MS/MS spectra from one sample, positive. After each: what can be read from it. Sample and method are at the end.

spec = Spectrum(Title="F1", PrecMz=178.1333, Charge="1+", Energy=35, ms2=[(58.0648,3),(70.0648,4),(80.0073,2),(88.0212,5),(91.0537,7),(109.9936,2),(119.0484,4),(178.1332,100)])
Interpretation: Tentatively Bethanidine, CN=C(NC)NCc1ccccc1 or a related isomer (C10H15N3, [M+H]+). Observed at 3.4 min.
Peaks:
178.1332: C10H16N3+ precursor
91.0537: C7H7+ (C3H9N3 lost)
70.0648: C4H8N+ (C6H8N2 lost)
58.0648: C3H8N+ (C7H8N2 lost)
Chance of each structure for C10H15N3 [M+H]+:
Bethanidine, CN=C(NC)NCc1ccccc1 (42%)
other (58%)

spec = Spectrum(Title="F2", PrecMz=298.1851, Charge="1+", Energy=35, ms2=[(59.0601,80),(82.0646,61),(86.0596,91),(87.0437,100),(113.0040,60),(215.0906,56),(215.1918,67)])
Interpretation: Ion formula C12H28NO7+; adduct and structure open. This scan alone may not settle the call. Some main peaks are unassigned, so the spectrum may be mixed. Observed at 3.4 min.

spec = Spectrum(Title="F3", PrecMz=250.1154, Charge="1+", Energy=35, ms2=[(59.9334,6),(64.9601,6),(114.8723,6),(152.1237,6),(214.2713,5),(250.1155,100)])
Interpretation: Ion formula C10H17N3NaO3+; adduct and structure open. Another ion of the same compound would help confirm this. Observed at 3.3 min.

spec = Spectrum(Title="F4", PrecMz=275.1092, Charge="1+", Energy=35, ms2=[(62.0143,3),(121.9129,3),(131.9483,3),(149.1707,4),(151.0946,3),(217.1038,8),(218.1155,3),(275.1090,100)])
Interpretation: Best ion formula, uncertain: C10H20NaO7+. This scan alone may not settle the call. Observed at 3.3 min.

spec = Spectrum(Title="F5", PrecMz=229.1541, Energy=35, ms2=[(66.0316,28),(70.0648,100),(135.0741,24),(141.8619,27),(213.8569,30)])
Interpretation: Best ion formula, uncertain: C11H21N2O3+. Observed at 3.4 min.

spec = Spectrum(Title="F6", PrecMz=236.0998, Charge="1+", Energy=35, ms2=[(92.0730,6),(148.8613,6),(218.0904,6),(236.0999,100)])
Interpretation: Ion formula C9H15N3NaO3+; adduct and structure open. Another ion of the same compound would help confirm this. Observed at 3.4 min.

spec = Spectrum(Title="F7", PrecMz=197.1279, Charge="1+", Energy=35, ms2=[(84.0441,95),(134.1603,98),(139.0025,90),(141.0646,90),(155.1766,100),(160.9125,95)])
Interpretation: Likely formula C10H16N2O2 ([M+H]+, ion C10H17N2O2+). Some main peaks are unassigned, so the spectrum may be mixed. The spectrum may be mixed. Observed at 3.2 min.

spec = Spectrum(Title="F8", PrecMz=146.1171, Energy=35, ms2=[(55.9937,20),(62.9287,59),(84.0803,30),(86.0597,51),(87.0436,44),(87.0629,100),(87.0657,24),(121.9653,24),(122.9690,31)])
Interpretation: Best ion formula, uncertain: C7H16NO2+. Some main peaks are unassigned, so the spectrum may be mixed. The spectrum may be mixed. Observed at 3.5 min.

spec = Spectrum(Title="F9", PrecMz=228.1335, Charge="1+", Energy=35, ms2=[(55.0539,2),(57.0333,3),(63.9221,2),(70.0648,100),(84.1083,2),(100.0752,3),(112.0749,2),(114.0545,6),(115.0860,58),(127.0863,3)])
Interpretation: Tentatively 1-[2-(propanoylamino)acetyl]pyrrolidine-2-carboxamide, CCC(=O)NCC(=O)N1CCCC1C(N)=O or a related isomer (C10H17N3O3, [M+H]+). Class: Carboxylic acids and derivatives. Observed at 3.4 min.
Peaks:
115.0860: C5H11N2O+ (C5H7NO2 lost)
114.0545: C5H8NO2+ (C5H10N2O lost)
70.0648: C4H8N+ (C6H10N2O3 lost)
Chance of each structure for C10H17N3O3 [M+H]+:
1-[2-(propanoylamino)acetyl]pyrrolidine-2-carboxamide, CCC(=O)NCC(=O)N1CCCC1C(N)=O (51%)
other (49%)

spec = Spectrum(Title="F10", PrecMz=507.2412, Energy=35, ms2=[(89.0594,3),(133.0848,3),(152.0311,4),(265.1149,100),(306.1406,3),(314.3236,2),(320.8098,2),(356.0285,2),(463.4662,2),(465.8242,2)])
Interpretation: Best ion formula, uncertain: C22H36N4NaO8+. Observed at 3.1 min.
Peaks:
265.1149: C11H18N2NaO4+

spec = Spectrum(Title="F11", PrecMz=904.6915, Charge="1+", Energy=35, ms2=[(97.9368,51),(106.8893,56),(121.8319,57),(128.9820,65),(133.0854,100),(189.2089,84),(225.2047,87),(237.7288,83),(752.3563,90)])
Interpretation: Best ion formula, uncertain: C46H98NO15+. This scan alone may not settle the call. Some main peaks are unassigned, so the spectrum may be mixed. Observed at 3.4 min.

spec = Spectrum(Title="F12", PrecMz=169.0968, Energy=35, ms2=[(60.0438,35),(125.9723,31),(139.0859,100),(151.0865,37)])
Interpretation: Likely formula C8H12N2O2 ([M+H]+, ion C8H13N2O2+). Observed at 3.4 min.
Peaks:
151.0865: C8H11N2O+ (H2O lost)
139.0859: C7H11N2O+ (CH2O lost)
60.0438: C2H6NO+ (C6H7NO lost)

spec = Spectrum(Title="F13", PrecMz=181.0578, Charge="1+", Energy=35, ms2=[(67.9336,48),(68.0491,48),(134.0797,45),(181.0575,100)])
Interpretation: Ion formula C6H10N2NaO3+; adduct and structure open. Another ion of the same compound would help confirm this. Observed at 3.2 min.

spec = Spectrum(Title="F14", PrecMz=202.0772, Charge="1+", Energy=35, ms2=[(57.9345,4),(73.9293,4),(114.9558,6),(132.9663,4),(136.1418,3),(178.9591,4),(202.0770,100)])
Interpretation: Likely inorganic or metal-containing ion. Observed at 3.1 min.

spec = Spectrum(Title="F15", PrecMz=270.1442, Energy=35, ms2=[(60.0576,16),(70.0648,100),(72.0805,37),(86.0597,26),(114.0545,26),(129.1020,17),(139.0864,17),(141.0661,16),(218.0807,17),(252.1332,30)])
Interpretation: Likely formula C12H19N3O4 ([M+H]+, ion C12H20N3O4+). The spectrum may be mixed. Observed at 3.4 min.
Peaks:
252.1332: C12H18N3O3+ (H2O lost)
141.0661: C6H9N2O2+ (C6H11NO2 lost)
139.0864: C7H11N2O+ (C5H9NO3 lost)
129.1020: C6H13N2O+ (C6H7NO3 lost)
114.0545: C5H8NO2+ (C7H12N2O2 lost)
86.0597: C4H8NO+ (C8H12N2O3 lost)
72.0805: C4H10N+ (C8H10N2O4 lost)
70.0648: C4H8N+

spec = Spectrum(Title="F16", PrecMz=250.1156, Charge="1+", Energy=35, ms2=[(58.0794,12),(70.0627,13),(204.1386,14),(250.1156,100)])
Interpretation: Ion formula C10H17N3NaO3+; adduct and structure open. Another ion of the same compound would help confirm this. Observed at 3.5 min.

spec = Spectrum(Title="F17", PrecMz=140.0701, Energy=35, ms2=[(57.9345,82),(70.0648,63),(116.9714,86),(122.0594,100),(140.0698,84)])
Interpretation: Likely formula C7H9NO2 ([M+H]+, ion C7H10NO2+). Observed at 3.4 min.

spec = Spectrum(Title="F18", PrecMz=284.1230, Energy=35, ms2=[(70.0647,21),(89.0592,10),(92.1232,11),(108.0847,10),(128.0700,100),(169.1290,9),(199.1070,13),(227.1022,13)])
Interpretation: Likely formula C12H17N3O5 ([M+H]+, ion C12H18N3O5+). Observed at 3.1 min.
Peaks:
227.1022: C10H15N2O4+ (C2H3NO lost)
199.1070: C9H15N2O3+ (C3H3NO2 lost)
128.0700: C6H10NO2+ (C6H8N2O3 lost)
89.0592: C4H9O2+ (C8H9N3O3 lost)
70.0647: C4H8N+
Chance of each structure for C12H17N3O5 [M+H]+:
CC1NC(=O)C2CCCN2C(=O)COC(=O)CNC1=O (in silico) (9%)
Cyclopetide 2, O=C(O)CCC1N=C(O)C2CCCN2C(=O)CN=C1O (4%)
other (87%)

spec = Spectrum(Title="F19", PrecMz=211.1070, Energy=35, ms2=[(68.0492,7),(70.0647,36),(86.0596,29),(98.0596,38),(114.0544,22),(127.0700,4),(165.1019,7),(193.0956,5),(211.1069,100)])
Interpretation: Tentatively Cyclic-Pro-hyp, O=C1C2CC(O)CN2C(=O)C2CCCN12 or a related isomer (C10H14N2O3, [M+H]+). Class: Carboxylic acids and derivatives. Observed at 3.1 min.
Peaks:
211.1069: C10H15N2O3+ precursor
193.0956: C10H13N2O2+ (H2O lost)
165.1019: C9H13N2O+ (CH2O2 lost)
114.0544: C5H8NO2+ (C5H7NO lost)
98.0596: C5H8NO+ (C5H7NO2 lost)
86.0596: C4H8NO+ (C6H7NO2 lost)
70.0647: C4H8N+ (C6H7NO3 lost)
68.0492: C4H6N+ (C6H9NO3 lost)
Chance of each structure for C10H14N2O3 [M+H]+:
Cyclic-Pro-hyp, O=C1C2CC(O)CN2C(=O)C2CCCN12 (59%)
other (41%)

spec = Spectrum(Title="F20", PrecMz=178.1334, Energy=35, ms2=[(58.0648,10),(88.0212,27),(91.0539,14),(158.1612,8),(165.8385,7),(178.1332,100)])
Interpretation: Best ion formula, uncertain: C10H16N3+. The spectrum may be mixed. Observed at 3.4 min.

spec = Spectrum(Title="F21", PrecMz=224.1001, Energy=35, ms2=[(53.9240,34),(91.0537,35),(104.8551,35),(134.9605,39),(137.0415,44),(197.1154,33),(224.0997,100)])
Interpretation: Best ion formula, uncertain: C8H15N3NaO3+. Another ion of the same compound would help confirm this. Some main peaks are unassigned, so the spectrum may be mixed. Observed at 3.4 min.

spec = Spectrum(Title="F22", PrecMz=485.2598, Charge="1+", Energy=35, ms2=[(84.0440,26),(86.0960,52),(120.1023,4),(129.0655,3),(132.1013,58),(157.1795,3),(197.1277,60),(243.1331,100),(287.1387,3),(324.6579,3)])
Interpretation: Best ion formula, uncertain: C22H37N4O8+. Class: Carboxylic acids and derivatives. Observed at 3.2 min.
Peaks:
243.1331: C11H19N2O4+
197.1277: C10H17N2O2+
132.1013: C6H14NO2+
86.0960: C5H12N+
84.0440: C4H6NO+

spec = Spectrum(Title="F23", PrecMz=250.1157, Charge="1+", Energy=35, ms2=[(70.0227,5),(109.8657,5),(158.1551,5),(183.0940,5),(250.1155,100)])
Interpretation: Ion formula C10H17N3NaO3+; adduct and structure open. Another ion of the same compound would help confirm this. Observed at 3.4 min.

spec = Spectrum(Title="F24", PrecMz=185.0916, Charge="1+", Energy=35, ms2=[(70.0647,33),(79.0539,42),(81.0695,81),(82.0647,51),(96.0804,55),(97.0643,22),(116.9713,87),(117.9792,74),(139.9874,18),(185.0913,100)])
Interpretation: Ion formula C8H13N2O3+; adduct and structure open. Observed at 3.3 min.
Peaks:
185.0913: C8H13N2O3+ precursor
97.0643: C6H9O+ (C2H4N2O2 lost)
96.0804: C6H10N+ (C2H3NO3 lost)
82.0647: C5H8N+ (C3H5NO3 lost)
81.0695: C6H9+ (C2H4N2O3 lost)
79.0539: C6H7+ (C2H6N2O3 lost)
70.0647: C4H8N+ (C4H5NO3 lost)

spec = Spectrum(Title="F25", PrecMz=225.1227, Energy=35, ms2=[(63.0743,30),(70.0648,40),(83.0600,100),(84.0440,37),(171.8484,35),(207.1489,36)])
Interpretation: Best ion formula, uncertain: C11H17N2O3+. The spectrum may be mixed. Observed at 3.2 min.
Peaks:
84.0440: C4H6NO+ (C7H11NO2 lost)
83.0600: C4H7N2+ (C7H10O3 lost)
70.0648: C4H8N+ (C7H9NO3 lost)

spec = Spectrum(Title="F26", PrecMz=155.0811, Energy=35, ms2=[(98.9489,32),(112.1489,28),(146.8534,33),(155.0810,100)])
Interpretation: Likely formula C7H10N2O2 ([M+H]+, ion C7H11N2O2+). Observed at 3.1 min.

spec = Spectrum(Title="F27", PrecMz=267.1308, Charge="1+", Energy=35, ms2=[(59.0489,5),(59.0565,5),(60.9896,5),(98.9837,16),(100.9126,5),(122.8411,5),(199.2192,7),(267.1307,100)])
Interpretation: Best ion formula, uncertain: C11H20N2NaO4+. This scan alone may not settle the call. Observed at 3.0 min.

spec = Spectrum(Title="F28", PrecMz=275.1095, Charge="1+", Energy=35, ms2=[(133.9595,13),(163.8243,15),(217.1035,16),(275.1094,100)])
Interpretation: Best ion formula, uncertain: C10H20NaO7+. This scan alone may not settle the call. Observed at 3.4 min.

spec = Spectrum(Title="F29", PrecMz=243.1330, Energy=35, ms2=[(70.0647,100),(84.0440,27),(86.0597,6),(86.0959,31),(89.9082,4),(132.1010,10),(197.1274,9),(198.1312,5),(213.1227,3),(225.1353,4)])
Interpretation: Ion formula C11H19N2O4+; adduct and structure open. This scan alone may not settle the call. The spectrum may be mixed. Observed at 3.1 min.
Peaks:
197.1274: C10H17N2O2+ (CH2O2 lost)
132.1010: C6H14NO2+ (C5H5NO2 lost)
86.0959: C5H12N+ (C6H7NO4 lost)
86.0597: C4H8NO+ (C7H11NO3 lost)
84.0440: C4H6NO+ (C7H13NO3 lost)
70.0647: C4H8N+ (C7H11NO4 lost)
Chance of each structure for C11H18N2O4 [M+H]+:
CC(C)CC1NC(=O)C(CCC(=O)O)NC1=O (6%)
Pyroglutamylleucine, CC(C)CC(NC(=O)C1CCC(=O)N1)C(=O)O (5%)
other (89%)

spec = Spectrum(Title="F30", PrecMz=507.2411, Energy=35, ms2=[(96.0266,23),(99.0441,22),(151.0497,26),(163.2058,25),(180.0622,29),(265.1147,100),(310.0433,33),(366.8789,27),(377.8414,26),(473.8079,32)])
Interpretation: Best ion formula, uncertain: C22H36N4NaO8+. This scan alone may not settle the call. Observed at 3.2 min.
Peaks:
265.1147: C11H18N2NaO4+
180.0622: C7H11NNaO3+
151.0497: C7H7N2O2+
99.0441: C5H7O2+

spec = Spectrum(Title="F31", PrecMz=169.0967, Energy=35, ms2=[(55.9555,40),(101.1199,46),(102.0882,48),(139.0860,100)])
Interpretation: Likely formula C8H12N2O2 ([M+H]+, ion C8H13N2O2+). Some main peaks are unassigned, so the spectrum may be mixed. Observed at 3.5 min.

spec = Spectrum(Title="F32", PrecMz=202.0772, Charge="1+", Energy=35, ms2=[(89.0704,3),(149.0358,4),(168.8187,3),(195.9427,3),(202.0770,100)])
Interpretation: Likely inorganic or metal-containing ion. This scan alone may not settle the call. Observed at 3.4 min.

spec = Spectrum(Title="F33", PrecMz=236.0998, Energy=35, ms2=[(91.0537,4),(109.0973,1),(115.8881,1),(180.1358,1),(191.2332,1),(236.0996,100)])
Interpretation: Best ion formula, uncertain: C9H15N3NaO3+. This scan alone may not settle the call. Observed at 3.2 min.
Peaks:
236.0996: C9H15N3NaO3+ precursor
91.0537: C7H7+ (C2H8N3NaO3 lost)

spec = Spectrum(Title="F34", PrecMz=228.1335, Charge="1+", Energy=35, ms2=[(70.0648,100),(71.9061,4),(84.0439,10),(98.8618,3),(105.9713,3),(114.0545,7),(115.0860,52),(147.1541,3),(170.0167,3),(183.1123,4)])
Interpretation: Tentatively 1-[2-(propanoylamino)acetyl]pyrrolidine-2-carboxamide, CCC(=O)NCC(=O)N1CCCC1C(N)=O or a related isomer (C10H17N3O3, [M+H]+). Class: Carboxylic acids and derivatives. Observed at 3.5 min.
Peaks:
183.1123: C9H15N2O2+ (CH3NO lost)
115.0860: C5H11N2O+ (C5H7NO2 lost)
114.0545: C5H8NO2+ (C5H10N2O lost)
84.0439: C4H6NO+ (C6H12N2O2 lost)
70.0648: C4H8N+ (C6H10N2O3 lost)
Chance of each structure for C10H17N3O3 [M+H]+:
1-[2-(propanoylamino)acetyl]pyrrolidine-2-carboxamide, CCC(=O)NCC(=O)N1CCCC1C(N)=O (51%)
other (49%)

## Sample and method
Organism or sample type: Homo sapiens
Acquired on: Obitrap ID-X Tribrid
Material: tibial bone
Method: HILIC, positive ESI, metabolomics
Decomposition stage: Fresh
Clinical group: deceased body donor
Time: 2-10 days (fresh, pre-placement)
Title: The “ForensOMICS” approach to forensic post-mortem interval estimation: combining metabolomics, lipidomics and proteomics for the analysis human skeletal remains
